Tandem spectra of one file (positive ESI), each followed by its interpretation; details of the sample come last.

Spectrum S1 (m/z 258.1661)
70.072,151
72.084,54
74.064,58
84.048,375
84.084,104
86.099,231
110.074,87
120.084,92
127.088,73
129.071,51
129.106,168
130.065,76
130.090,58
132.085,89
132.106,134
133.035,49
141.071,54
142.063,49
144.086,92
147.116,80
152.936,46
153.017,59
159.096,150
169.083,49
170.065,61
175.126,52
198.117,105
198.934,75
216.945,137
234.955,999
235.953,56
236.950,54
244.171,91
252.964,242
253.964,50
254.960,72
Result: No confident match or formula. Eluted at 137 s.

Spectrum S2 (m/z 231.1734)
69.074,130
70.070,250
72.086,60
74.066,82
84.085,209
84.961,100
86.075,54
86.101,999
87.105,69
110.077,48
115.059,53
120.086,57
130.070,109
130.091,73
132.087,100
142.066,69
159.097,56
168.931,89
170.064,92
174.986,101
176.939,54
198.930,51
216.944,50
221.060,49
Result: Tentative composition C11H23N2O3+. This spectrum alone may not be enough to confirm it. Much of the strong signal is not assigned to this ion. Eluted at 87 s.

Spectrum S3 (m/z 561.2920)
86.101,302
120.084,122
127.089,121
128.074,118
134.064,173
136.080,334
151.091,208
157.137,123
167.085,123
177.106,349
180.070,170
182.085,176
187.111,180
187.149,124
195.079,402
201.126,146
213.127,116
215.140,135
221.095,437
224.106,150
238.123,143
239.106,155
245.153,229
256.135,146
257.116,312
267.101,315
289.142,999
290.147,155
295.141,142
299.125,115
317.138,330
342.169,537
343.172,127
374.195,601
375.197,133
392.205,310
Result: Unassigned. Eluted at 207 s.

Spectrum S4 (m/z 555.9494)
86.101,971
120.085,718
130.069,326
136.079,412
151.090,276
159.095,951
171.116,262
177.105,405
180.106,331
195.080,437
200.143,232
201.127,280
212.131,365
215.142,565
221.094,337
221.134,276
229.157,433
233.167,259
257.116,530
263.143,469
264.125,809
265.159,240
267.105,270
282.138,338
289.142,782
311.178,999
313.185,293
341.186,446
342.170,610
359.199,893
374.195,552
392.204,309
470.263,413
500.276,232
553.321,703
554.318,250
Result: Unknown. Eluted at 232 s.

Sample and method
Source: Mus musculus
Acquired on: impact
Sample: extract: 50% methanol; method: LC-MS C18 positive ESI, maXis Impact; infection phase: post; time: day 17 post-infection; treatment: Trypanosoma cruzi infection (CL+Luc); material: feces; health: Chagas disease (infected); latitude and longitude as deposited: 32.84 N, 117.26 W
